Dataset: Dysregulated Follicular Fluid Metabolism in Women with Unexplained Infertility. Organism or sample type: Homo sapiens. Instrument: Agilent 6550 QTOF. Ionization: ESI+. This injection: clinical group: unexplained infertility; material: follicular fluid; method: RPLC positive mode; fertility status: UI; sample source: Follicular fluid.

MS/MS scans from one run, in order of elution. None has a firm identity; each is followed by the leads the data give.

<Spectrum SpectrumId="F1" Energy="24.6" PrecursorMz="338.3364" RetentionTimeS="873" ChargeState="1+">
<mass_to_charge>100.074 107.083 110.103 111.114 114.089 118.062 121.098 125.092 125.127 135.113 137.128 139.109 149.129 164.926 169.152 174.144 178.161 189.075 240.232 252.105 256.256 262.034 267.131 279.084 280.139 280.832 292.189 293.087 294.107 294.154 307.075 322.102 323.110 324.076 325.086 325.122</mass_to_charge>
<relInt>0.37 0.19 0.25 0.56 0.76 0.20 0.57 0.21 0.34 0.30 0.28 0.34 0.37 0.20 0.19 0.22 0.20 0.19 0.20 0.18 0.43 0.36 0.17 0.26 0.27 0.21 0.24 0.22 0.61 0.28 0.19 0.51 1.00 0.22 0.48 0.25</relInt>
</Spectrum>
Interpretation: Formula: undetermined. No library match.

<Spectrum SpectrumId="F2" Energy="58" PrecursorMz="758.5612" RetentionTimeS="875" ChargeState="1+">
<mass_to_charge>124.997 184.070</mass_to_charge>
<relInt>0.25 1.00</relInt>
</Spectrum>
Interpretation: Ion formula C42H81NO8P+; adduct and structure open. This scan alone may not settle the call.

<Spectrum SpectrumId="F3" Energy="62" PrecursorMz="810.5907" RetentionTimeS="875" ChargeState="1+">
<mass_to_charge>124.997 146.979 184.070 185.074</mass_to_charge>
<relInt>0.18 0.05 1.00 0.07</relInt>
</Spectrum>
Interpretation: Ion formula C46H85NO8P+; adduct and structure open. This scan alone may not settle the call.

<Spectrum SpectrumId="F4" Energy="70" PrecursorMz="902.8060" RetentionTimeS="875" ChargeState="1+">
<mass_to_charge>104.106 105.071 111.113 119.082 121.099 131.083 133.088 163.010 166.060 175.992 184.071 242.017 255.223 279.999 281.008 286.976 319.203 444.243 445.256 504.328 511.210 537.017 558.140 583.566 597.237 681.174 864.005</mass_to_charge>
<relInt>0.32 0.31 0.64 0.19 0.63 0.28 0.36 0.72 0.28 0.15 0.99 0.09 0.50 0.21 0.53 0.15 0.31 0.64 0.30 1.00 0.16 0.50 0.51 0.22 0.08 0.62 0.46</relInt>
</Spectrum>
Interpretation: By mass alone: 121.099 C9H13+, 104.106 C5H14NO+. Often a marker: 104.106 (choline); isomers are possible. Formula: undetermined. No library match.

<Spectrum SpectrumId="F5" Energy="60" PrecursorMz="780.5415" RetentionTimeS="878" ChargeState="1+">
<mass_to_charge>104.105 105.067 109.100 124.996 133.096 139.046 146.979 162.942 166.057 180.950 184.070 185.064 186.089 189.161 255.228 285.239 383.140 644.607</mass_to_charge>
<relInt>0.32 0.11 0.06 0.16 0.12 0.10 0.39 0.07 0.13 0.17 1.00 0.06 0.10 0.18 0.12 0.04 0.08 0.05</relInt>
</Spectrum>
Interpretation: By mass alone: 133.096 C5H13N2O2+, 109.100 C8H13+, 104.105 C5H14NO+. Often a marker: 104.105 (choline); isomers are possible. Formula: undetermined. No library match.

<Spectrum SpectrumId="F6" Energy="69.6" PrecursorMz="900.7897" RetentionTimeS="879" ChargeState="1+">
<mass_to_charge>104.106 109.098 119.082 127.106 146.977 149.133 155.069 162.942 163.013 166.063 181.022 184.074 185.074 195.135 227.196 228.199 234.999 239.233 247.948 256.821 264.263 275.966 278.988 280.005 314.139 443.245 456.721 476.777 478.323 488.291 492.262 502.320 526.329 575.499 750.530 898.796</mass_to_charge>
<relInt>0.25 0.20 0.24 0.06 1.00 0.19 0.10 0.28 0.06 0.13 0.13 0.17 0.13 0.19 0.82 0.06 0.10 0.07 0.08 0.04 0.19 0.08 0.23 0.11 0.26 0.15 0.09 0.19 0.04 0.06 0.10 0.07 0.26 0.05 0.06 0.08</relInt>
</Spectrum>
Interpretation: Tentative composition C57H106NO6+. This scan alone may not settle the call. Some main peaks are unassigned, so the spectrum may be mixed.

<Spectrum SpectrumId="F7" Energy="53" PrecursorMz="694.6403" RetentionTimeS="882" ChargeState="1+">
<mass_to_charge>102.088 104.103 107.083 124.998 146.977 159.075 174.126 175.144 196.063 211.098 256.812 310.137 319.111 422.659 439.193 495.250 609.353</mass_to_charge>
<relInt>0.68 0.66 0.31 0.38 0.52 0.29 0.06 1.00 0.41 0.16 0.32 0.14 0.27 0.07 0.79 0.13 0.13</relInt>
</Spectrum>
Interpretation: Tentative composition C47H84NO2+. This scan alone may not settle the call. Some main peaks are unassigned, so the spectrum may be mixed.

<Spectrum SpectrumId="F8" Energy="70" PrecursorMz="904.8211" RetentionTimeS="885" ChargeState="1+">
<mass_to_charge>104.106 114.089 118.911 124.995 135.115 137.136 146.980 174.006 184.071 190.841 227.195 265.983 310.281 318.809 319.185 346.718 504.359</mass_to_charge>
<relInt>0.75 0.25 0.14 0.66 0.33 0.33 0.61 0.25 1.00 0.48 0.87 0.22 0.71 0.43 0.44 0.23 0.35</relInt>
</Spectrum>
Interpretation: By mass alone: 135.115 C10H15+, 104.106 C5H14NO+. Often a marker: 104.106 (choline); isomers are possible. Formula: undetermined. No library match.

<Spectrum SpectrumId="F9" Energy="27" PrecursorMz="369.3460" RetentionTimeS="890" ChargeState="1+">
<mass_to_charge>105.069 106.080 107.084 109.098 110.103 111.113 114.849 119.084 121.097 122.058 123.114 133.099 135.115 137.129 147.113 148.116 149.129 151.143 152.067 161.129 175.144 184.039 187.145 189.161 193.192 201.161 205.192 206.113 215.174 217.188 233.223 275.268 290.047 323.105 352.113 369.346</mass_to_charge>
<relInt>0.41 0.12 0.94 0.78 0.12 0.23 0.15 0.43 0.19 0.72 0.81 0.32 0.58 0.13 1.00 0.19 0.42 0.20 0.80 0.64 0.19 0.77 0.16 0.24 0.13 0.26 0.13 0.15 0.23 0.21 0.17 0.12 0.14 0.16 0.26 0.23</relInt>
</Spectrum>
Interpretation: By mass alone: 105.069 C8H9+. Formula: undetermined. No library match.

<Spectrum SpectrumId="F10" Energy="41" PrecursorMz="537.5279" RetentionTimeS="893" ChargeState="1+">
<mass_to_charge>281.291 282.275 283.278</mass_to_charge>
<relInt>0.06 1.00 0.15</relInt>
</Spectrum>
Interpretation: Ion formula C34H69N2O2+; adduct and structure open. This scan alone may not settle the call. Some main peaks are unassigned, so the spectrum may be mixed.

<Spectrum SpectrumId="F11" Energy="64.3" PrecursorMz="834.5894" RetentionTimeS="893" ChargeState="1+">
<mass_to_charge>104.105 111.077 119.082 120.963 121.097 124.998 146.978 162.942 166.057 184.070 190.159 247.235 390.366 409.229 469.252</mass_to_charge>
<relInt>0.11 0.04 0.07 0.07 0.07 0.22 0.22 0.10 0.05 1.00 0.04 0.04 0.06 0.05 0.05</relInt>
<ann>"C5H14NO+" "C5H12NaO+" "" "" "" "" "" "C3O6P+" "" "" "" "" "C24H49NNaO+" "C17H39NaO7P+" ""</ann>
</Spectrum>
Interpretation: Tentative composition C46H86NNaO8P+. This ion alone may not settle the call.

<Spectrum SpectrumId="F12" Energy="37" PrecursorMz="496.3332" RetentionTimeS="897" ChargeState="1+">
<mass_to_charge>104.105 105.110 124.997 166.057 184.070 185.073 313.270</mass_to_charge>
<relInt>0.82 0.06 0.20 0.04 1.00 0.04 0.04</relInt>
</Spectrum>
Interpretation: Tentative composition C24H51NO7P+. This scan alone may not settle the call.

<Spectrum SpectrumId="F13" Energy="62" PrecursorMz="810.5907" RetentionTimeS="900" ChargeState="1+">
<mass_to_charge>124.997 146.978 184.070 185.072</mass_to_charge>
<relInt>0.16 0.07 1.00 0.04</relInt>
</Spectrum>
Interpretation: Ion formula C46H85NO8P+; adduct and structure open. This scan alone may not settle the call.

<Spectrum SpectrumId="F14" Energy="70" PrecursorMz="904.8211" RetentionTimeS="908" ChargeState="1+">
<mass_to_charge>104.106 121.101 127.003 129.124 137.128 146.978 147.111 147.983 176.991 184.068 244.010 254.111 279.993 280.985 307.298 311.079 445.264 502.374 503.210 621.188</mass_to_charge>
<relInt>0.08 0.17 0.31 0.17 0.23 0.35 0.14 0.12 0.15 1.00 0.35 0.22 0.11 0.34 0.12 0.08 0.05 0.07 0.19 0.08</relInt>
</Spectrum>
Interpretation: Tentative composition C57H110NO6+. This scan alone may not settle the call. Some main peaks are unassigned, so the spectrum may be mixed.

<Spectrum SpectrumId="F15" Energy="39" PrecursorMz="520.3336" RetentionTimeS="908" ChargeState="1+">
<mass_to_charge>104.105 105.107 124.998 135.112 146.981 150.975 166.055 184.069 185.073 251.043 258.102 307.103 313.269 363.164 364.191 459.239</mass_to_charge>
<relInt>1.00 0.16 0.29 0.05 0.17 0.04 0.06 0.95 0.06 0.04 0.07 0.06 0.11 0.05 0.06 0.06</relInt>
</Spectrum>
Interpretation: Ion formula C26H51NO7P+; adduct and structure open. This scan alone may not settle the call.

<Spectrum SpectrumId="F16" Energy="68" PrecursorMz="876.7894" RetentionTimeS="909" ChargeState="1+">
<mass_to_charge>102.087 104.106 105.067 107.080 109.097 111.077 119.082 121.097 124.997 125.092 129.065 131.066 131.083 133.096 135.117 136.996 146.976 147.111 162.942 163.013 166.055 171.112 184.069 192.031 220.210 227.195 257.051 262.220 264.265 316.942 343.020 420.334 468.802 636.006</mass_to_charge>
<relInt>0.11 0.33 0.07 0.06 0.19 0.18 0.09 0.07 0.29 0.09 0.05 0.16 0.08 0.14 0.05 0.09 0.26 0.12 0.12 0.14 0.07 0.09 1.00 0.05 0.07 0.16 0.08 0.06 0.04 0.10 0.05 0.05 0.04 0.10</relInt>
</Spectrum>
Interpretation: Tentative composition C55H106NO6+. This scan alone may not settle the call. Some main peaks are unassigned, so the spectrum may be mixed.
